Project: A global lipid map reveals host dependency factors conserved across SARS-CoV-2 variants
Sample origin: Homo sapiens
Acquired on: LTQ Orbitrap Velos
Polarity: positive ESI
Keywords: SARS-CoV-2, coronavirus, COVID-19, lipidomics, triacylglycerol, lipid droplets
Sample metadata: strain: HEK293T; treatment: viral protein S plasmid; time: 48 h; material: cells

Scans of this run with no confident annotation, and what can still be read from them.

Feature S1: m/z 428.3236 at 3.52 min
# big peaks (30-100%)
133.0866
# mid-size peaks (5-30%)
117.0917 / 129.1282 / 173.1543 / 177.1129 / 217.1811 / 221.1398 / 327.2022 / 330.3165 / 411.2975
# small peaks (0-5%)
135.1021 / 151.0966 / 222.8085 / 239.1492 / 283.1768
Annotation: Tentatively CCCCCCOCCOCCOCCOCCOCCOCCOCCO (C20H42O8, [M+NH4]+). Likely class: Organooxygen compounds. Confidence 0.51.
Fragment ions: 411.2975 C20H43O8+ (loss of NH3) | 327.2022 C14H31O8+ | 221.1398 C10H21O5+ | 217.1811 C12H25O3+ | 177.1129 C8H17O4+ | 173.1543 C10H21O2+ | 133.0866 C6H13O3+ | 129.1282 C8H17O+ | 117.0917 C6H13O2+
Structure candidates for C20H42O8 [M+NH4]+, most likely first: CCCCCCOCCOCCOCCOCCOCCOCCOCCO (0.51) | CCC(C)CCOCCOCCOCCOCCOCCOCCOCCO (0.10) | CC(C)(C)CCOCCOCCOCCOCCOCCOCCOCCO (0.06) | CCCC(C)COCCOCCOCCOCCOCCOCCOCCO (0.03) | something else (0.30)

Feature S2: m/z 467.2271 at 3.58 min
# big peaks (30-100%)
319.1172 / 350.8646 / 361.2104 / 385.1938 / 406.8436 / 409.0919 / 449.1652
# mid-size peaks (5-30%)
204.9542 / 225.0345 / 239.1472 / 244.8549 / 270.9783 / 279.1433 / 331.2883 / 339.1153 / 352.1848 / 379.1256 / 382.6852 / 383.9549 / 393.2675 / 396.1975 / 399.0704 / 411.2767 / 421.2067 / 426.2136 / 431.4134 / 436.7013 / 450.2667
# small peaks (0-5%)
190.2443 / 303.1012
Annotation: Tentative composition C22H36NaO9+. This ion alone may not settle the call. Some main peaks are unassigned, so the spectrum may be mixed.

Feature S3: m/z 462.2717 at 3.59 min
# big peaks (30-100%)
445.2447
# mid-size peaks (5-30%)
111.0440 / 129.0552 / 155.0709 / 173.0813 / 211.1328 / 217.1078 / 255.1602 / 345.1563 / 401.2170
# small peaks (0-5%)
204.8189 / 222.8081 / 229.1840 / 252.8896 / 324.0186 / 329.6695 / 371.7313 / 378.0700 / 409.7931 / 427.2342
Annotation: C22H40NO9+; most likely C22H36O9 as [M+NH4]+. No structure assigned. Confidence 0.82.
Fragment ions: 445.2447 C22H37O9+ (loss of NH3) | 401.2170 C20H33O8+ (loss of C2H7NO) | 345.1563 C16H25O8+ | 255.1602 C14H23O4+ | 217.1078 C10H17O5+ | 211.1328 C12H19O3+ | 173.0813 C8H13O4+ | 155.0709 C8H11O3+ | 129.0552 C6H9O3+ | 111.0440 C6H7O2+

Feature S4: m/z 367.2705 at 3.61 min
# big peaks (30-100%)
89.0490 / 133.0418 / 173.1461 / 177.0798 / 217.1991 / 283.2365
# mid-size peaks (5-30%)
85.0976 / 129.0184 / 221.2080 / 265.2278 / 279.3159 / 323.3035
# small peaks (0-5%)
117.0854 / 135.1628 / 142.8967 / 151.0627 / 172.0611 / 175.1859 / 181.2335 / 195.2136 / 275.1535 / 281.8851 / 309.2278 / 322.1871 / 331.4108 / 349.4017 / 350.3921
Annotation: Ion formula C18H39O7+; adduct and structure open. This scan alone may not settle the call. Some main peaks are unassigned, so the spectrum may be mixed.

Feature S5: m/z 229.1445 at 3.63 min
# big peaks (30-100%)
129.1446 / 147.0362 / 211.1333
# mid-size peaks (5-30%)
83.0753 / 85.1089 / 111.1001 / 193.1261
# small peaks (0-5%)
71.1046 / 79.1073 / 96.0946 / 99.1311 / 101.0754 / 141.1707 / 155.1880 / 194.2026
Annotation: Ion formula C12H21O4+; adduct and structure open. This scan alone may not settle the call.

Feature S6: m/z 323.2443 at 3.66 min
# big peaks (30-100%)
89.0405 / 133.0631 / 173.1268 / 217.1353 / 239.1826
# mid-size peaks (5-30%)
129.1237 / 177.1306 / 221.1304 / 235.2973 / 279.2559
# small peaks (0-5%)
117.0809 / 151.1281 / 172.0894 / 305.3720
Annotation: Ion formula C16H35O6+; adduct and structure open. This scan alone may not settle the call. Some main peaks are unassigned, so the spectrum may be mixed.

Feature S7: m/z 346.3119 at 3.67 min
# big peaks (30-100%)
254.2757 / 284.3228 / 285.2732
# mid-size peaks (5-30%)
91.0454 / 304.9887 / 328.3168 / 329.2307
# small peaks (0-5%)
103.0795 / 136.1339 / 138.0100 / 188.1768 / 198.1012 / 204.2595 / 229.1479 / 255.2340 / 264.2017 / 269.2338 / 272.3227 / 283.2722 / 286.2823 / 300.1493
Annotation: Tentative composition C23H40NO+. This scan alone may not settle the call. Some main peaks are unassigned, so the spectrum may be mixed.

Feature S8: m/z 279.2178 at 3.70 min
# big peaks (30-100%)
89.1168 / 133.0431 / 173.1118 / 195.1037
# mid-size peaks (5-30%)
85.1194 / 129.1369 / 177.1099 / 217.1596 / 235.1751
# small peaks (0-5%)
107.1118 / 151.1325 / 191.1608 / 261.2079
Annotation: Ion formula C14H31O5+; adduct and structure open. This scan alone may not settle the call. Some main peaks are unassigned, so the spectrum may be mixed.
